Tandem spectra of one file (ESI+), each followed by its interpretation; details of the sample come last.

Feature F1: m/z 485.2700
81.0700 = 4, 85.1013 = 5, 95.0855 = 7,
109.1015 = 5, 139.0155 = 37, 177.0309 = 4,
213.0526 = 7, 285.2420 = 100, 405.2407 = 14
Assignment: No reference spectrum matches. Formula: undetermined. Small ions: 95.0855 C7H11+, 85.1013 C6H13+. Observed at 9.7 min.

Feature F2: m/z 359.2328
95.0855 = 13 C7H11+, 105.0699 = 15 C8H9+, 107.0856 = 20 C8H11+,
119.0856 = 16 C9H11+, 121.1013 = 14 C9H13+, 122.0963 = 14 C8H12N+,
133.1013 = 21 C10H13+, 135.0803 = 26 C9H11O+, 149.0963 = 29 C10H13O+,
159.0806 = 13 C11H11O+, 161.0960 = 25 C11H13O+ (C10H18N2O2 lost), 164.1070 = 17 C10H14NO+ (C11H17NO2 lost),
176.1070 = 16 C11H14NO+ (C10H17NO2 lost), 205.1341 = 56 C12H17N2O+ (C9H14O2 lost), 225.1276 = 15 C16H17O+ (C5H14N2O2 lost),
313.1430 = 26, 341.1391 = 18, 359.2346 = 100 C21H31N2O3+ (precursor)
Assignment: Likely formula C21H30N2O3 ([M+H]+, ion C21H31N2O3+). This scan alone may not settle the call. Observed at 5.5 min.

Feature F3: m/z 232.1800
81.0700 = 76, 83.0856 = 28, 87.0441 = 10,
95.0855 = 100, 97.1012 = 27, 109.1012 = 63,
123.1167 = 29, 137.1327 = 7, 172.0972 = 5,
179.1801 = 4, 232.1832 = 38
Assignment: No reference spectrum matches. Formula candidates: C14H22N3+ (84% of fragment height). Small ions: 137.1327 C10H17+, 123.1167 C9H15+, 109.1012 C8H13+, 97.1012 C7H13+, 95.0855 C7H11+, 83.0856 C6H11+, 81.0700 C6H9+. Observed at 8.2 min.

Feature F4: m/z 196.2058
79.0545 = 2, 81.0700 = 25 C6H9+ (C7H17N lost), 83.0856 = 9 C6H11+ (C7H15N lost),
86.0965 = 8 C5H12N+ (C8H14 lost), 95.0855 = 55 C7H11+ (C6H15N lost), 97.1012 = 5 C7H13+ (C6H13N lost),
98.0963 = 2, 100.1121 = 67 C6H14N+ (C7H12 lost), 109.1012 = 13 C8H13+ (C5H13N lost),
112.1121 = 32 C7H14N+ (C6H12 lost), 113.9637 = 12, 114.1278 = 5 C7H16N+ (C6H10 lost),
123.1170 = 3 C9H15+ (C4H11N lost), 126.1277 = 8 C8H16N+ (C5H10 lost), 131.9744 = 6,
140.1433 = 6 C9H18N+ (C4H8 lost), 154.1587 = 3 C10H20N+ (C3H6 lost), 196.2060 = 100 C13H26N+ (precursor)
Assignment: Likely formula C13H25N ([M+H]+, ion C13H26N+). Observed at 7.2 min.

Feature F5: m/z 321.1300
121.1012 = 62 C9H13+, 145.1010 = 30, 159.1168 = 31 C12H15+ (C5H6O6 lost),
171.1169 = 37 C13H15+ (C4H6O6 lost), 173.0964 = 26 C12H13O+ (C5H8O5 lost), 187.1117 = 36 C13H15O+ (C4H6O5 lost),
215.1072 = 26 C14H15O2+ (C3H6O4 lost), 215.1422 = 27 C15H19O+ (C2H2O5 lost), 229.1223 = 40 C15H17O2+ (C2H4O4 lost),
229.1581 = 30, 257.1176 = 39 C16H17O3+ (CH2O2 + H2O lost), 257.1537 = 78,
275.1284 = 41 C16H19O4+ (CH2O2 lost), 275.1640 = 64, 285.1481 = 37,
303.1231 = 50 C17H19O5+ (H2O lost), 303.1596 = 71, 321.1329 = 100 C17H21O6+ (precursor)
Assignment: Ion formula probably C17H21O6+. Observed at 5.2 min.

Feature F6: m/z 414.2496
133.1014 = 2 C10H13+, 160.0870 = 27 C9H10N3+, 315.1571 = 3 C17H21N3O3+•,
319.1543 = 1 C19H19N4O+ (C3H13NO2 lost), 322.1910 = 3 C20H24N3O+ (C2H8N2O2 lost), 333.1694 = 4,
351.1800 = 2, 351.2173 = 10 C21H27N4O+ (CH5NO2 lost), 353.2355 = 2,
361.1682 = 4, 369.2307 = 3, 373.1627 = 3,
379.1373 = 2, 379.1761 = 5, 379.2150 = 2,
396.2399 = 14 C22H30N5O2+ (H2O lost), 397.1861 = 3, 414.2504 = 100 C22H32N5O3+ (precursor)
Assignment: Ion formula probably C22H32N5O3+. Observed at 6.5 min.

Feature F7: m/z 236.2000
93.0699 = 2, 96.0806 = 3 C6H10N+ (C9H16O lost), 108.0808 = 6 C7H10N+ (C8H16O lost),
110.0964 = 18 C7H12N+ (C8H14O lost), 121.0885 = 3, 136.1120 = 67 C9H14N+ (C6H12O lost),
137.0959 = 4 C9H13O+ (C6H13N lost), 153.1144 = 3, 154.1226 = 11 C9H16NO+ (C6H10 lost),
236.2008 = 100 C15H26NO+ (precursor)
Assignment: Likely formula C15H25NO ([M+H]+, ion C15H26NO+). Observed at 8.3 min.

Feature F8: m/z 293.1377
83.0493 = 25 C5H7O+, 119.0852 = 19 C9H11+ (C7H10O5 lost), 145.1013 = 27,
159.1173 = 35 C12H15+ (C4H6O5 lost), 173.0969 = 22 C12H13O+ (C4H8O4 lost), 173.1324 = 24 C13H17+ (C3H4O5 lost),
187.1119 = 36 C13H15O+ (C3H6O4 lost), 201.1275 = 29 C14H17O+ (C2H4O4 lost), 204.1379 = 31,
205.1220 = 29 C13H17O2+ (C3H4O3 lost), 215.1068 = 25 C14H15O2+ (C2H6O3 lost), 229.1221 = 49 C15H17O2+ (CH2O2 + H2O lost),
232.1334 = 96, 233.1156 = 28, 247.1321 = 41 C15H19O3+ (CH2O2 lost),
257.1171 = 24 C16H17O3+ (2 H2O lost), 275.1295 = 57, 293.1384 = 100 C16H21O5+ (precursor)
Assignment: Composition C16H21O5+; not identified further. Observed at 5.4 min.

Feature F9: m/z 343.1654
81.0701 = 4, 132.0444 = 100 C8H6NO+, 150.0546 = 8 C8H8NO2+ (C11H15NO2 lost),
178.0862 = 11 C10H12NO2+ (C9H11NO2 lost), 251.0814 = 18, 269.0923 = 4,
297.1227 = 23 C17H17N2O3+ (C2H6O lost), 325.1787 = 4
Assignment: Tentatively CCOC(=O)Nc1ccccc1Cc1ccccc1NC(=O)OCC or a related isomer (C19H22N2O4, [M+H]+). Likely class: Benzene and substituted derivatives. Observed at 9.5 min.
Candidates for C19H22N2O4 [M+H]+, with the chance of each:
  CCOC(=O)Nc1ccccc1Cc1ccccc1NC(=O)OCC 32%
  CCOC(=O)Nc1ccc(Cc2ccc(NC(=O)OCC)cc2)cc1 26%
  CCOC(=O)Nc1ccc(Cc2ccccc2NC(=O)OCC)cc1 6%
  none of these 36%

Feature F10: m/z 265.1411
119.0856 = 4 C9H11+ (C4H11NaO4 lost), 124.0757 = 4, 145.1013 = 4,
159.0804 = 3 C11H11O+ (C2H11NaO3 lost), 159.1169 = 4 C12H15+ (CH7NaO4 lost), 161.0960 = 3 C11H13O+ (C2H9NaO3 lost),
173.0960 = 4 C12H13O+ (CH9NaO3 lost), 173.1328 = 3 C13H17+ (H5NaO4 lost), 187.1116 = 4 C13H15O+ (H7NaO3 lost),
201.0546 = 4, 201.1278 = 4, 205.1219 = 4 C13H17O2+ (H5NaO2 lost),
207.0994 = 47 C10H16NaO3+ (C3H6O lost), 219.1024 = 4, 219.1378 = 6,
229.1226 = 4, 247.1310 = 12 C13H20NaO3+ (H2O lost), 265.1403 = 100 C13H22NaO4+ (precursor)
Assignment: Likely formula C13H22O4 ([M+Na]+, ion C13H22NaO4+). Observed at 5.2 min.

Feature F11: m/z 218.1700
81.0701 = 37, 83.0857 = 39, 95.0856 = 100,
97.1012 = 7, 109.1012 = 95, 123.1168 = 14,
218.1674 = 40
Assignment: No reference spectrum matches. Formula: undetermined. Small ions: 97.1012 C7H13+, 83.0857 C6H11+. Observed at 7.3 min.

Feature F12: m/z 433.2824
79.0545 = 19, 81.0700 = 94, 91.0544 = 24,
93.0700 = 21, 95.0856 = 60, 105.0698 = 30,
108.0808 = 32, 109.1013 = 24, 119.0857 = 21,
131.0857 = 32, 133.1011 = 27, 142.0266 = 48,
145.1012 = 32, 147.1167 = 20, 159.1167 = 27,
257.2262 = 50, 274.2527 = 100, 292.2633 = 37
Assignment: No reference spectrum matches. Formula: undetermined. Precursor loses C2H8NO4P to 292.2633. Small ions: 159.1167 C12H15+, 147.1167 C11H15+, 133.1011 C10H13+, 131.0857 C10H11+, 119.0857 C9H11+, 109.1013 C8H13+, 108.0808 C7H10N+, 105.0698 C8H9+, 95.0856 C7H11+, 93.0700 C7H9+, 91.0544 C7H7+, 81.0700 C6H9+, 79.0545 C6H7+. Often a marker: 91.0544 (benzyl or tropylium); isomers are possible. Observed at 8.7 min.

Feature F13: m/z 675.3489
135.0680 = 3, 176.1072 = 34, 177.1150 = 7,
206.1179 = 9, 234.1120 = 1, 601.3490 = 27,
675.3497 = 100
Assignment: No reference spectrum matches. Formula candidates: C35H51N2O11+ (100% of fragment height). Precursor loses C2H2O3 to 601.3490. Observed at 5.7 min.

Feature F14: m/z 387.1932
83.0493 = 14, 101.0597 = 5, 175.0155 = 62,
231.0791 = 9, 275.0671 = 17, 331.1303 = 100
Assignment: Ion formula probably C21H27N2O5+. Observed at 9.6 min.

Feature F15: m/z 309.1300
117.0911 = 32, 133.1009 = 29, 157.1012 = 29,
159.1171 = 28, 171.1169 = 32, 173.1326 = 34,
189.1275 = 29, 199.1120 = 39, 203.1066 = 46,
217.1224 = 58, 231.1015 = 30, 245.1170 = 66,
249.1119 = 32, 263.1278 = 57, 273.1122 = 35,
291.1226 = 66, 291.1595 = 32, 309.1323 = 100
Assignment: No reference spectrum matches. Formula: undetermined. Small ions: 171.1169 C13H15+, 159.1171 C12H15+, 157.1012 C12H13+, 133.1009 C10H13+, 117.0911 C6H13O2+. Observed at 5.4 min.

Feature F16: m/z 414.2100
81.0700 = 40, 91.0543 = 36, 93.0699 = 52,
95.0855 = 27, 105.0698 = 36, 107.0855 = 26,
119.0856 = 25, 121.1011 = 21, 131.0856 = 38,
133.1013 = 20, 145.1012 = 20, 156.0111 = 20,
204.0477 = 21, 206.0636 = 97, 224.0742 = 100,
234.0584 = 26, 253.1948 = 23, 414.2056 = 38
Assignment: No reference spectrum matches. Formula candidates: C24H32NO3S+ (100% of fragment height). If right, neutral C24H31NO3S, [M+H]+. If C24H32NO3S+: fragments: 253.1948 C19H25+, 234.0584 C12H12NO2S+, 224.0742 C11H14NO2S+, 206.0636 C11H12NOS+, 204.0477 C11H10NOS+, 156.0111 C6H6NO2S+, 133.1013 C10H13+, 131.0856 C10H11+, 121.1011 C9H13+, 119.0856 C9H11+, 107.0855 C8H11+, 105.0698 C8H9+, 95.0855 C7H11+, 93.0699 C7H9+, 91.0543 C7H7+, 81.0700 C6H9+. Observed at 7.2 min.

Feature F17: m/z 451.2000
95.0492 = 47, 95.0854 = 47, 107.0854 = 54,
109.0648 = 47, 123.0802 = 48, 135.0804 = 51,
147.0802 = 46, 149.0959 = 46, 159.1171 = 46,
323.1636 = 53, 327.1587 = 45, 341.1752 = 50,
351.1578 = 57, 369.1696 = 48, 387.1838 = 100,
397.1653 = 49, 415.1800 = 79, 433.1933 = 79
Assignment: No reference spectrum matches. Formula: undetermined. Precursor loses 2 H2O to 415.1800, CH2O2 + H2O to 387.1838. Small ions: 159.1171 C12H15+, 149.0959 C10H13O+, 135.0804 C9H11O+, 123.0802 C8H11O+, 109.0648 C7H9O+, 107.0854 C8H11+, 95.0854 C7H11+, 95.0492 C6H7O+. Observed at 5.6 min.

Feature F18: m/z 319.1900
81.0336 = 35 C5H5O+, 119.0854 = 51 C9H11+, 131.0856 = 35 C10H11+ (C9H16O4 lost),
143.0854 = 41 C11H11+ (C8H16O4 lost), 145.1013 = 38, 157.1013 = 38 C12H13+ (C7H14O4 lost),
171.1167 = 35 C13H15+ (C6H12O4 lost), 185.1320 = 45 C14H17+ (C5H10O4 lost), 199.1483 = 36 C15H19+ (C4H8O4 lost),
209.1325 = 37 C16H17+ (C3H10O4 lost), 227.1429 = 59 C16H19O+ (C3H8O3 lost), 245.1532 = 34 C16H21O2+ (C3H6O2 lost),
255.1377 = 49 C17H19O2+ (C2H8O2 lost), 273.1484 = 48 C17H21O3+ (C2H6O lost), 283.1694 = 33 C19H23O2+ (2 H2O lost),
301.1431 = 62, 301.1791 = 50 C19H25O3+ (H2O lost), 319.1902 = 100 C19H27O4+ (precursor)
Assignment: Composition C19H27O4+; not identified further. Observed at 7.0 min.

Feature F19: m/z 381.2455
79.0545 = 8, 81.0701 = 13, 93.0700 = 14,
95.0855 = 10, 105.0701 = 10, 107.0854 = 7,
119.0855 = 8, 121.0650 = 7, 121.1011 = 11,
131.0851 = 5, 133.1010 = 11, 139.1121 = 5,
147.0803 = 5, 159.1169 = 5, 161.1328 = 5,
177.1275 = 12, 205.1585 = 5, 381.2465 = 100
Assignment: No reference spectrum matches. Formula candidates: C22H37O3S+ (100% of fragment height). If C22H37O3S+: peaks explained: 205.1585 C14H21O+, 177.1275 C12H17O+, 161.1328 C12H17+, 159.1169 C12H15+, 147.0803 C10H11O+, 139.1121 C9H15O+, 133.1010 C10H13+, 131.0851 C10H11+, 121.1011 C9H13+, 121.0650 C8H9O+, 119.0855 C9H11+, 107.0854 C8H11+, 105.0701 C8H9+, 95.0855 C7H11+, 93.0700 C7H9+, 81.0701 C6H9+, 79.0545 C6H7+. Observed at 8.2 min.

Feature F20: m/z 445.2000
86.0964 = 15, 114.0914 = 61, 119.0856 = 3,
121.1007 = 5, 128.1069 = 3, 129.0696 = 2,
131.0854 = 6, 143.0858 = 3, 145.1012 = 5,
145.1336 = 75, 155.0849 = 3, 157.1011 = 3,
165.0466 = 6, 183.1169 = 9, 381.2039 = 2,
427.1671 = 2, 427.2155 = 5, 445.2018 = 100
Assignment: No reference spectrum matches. Formula candidates: C20H33N2O7S+ (88% of fragment height). Small ions: 145.1336 C7H17N2O+, 131.0854 C10H11+, 121.1007 C9H13+, 114.0914 C6H12NO+, 86.0964 C5H12N+. Often a marker: 86.0964 (leucine or isoleucine immonium); isomers are possible. Observed at 7.3 min.

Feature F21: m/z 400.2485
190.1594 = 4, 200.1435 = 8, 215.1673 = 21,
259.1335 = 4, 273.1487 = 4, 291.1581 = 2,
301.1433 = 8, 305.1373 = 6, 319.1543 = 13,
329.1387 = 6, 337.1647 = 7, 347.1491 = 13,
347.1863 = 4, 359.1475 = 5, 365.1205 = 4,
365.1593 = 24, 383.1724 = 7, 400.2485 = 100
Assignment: Ion formula probably C24H34NO4+. This scan alone may not settle the call. Observed at 5.7 min.

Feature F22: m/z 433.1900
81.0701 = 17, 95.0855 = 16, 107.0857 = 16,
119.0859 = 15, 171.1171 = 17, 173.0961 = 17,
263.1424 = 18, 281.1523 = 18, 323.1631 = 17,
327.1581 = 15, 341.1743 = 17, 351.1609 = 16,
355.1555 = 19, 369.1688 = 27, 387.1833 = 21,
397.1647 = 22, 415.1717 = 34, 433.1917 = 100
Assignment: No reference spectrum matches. Formula: undetermined. Small ions: 171.1171 C13H15+, 119.0859 C9H11+, 107.0857 C8H11+, 95.0855 C7H11+, 81.0701 C6H9+. Observed at 5.9 min.

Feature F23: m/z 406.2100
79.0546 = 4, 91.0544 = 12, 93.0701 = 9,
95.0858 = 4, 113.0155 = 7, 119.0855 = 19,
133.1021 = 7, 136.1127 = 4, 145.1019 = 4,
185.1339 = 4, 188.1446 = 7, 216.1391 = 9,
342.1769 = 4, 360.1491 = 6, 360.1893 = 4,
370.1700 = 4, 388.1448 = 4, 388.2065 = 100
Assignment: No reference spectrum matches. Formula: undetermined. Small ions: 119.0855 C9H11+, 93.0701 C7H9+, 91.0544 C7H7+. Observed at 5.5 min.

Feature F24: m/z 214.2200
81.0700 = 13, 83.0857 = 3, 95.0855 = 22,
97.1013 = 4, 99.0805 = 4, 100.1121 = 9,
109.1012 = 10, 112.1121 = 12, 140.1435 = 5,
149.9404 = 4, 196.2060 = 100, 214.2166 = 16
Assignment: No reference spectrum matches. Formula: undetermined. Observed at 6.9 min.

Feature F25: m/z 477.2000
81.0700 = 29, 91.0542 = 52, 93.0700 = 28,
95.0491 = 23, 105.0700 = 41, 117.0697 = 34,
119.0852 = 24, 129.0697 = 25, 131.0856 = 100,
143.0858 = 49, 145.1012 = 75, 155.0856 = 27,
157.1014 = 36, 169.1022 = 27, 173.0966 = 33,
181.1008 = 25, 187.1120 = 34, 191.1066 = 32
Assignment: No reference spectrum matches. Formula: undetermined. Small ions: 157.1014 C12H13+, 155.0856 C12H11+, 143.0858 C11H11+, 131.0856 C10H11+, 129.0697 C10H9+, 119.0852 C9H11+, 117.0697 C9H9+, 105.0700 C8H9+, 95.0491 C6H7O+, 93.0700 C7H9+, 91.0542 C7H7+, 81.0700 C6H9+. Often a marker: 91.0542 (benzyl or tropylium); isomers are possible. Observed at 8.6 min.

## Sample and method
Source given for the study: environmental samples
MS platform: Q Exactive
Extract: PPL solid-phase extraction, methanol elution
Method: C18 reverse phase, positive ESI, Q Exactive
Material: seawater dissolved organic matter
Dataset: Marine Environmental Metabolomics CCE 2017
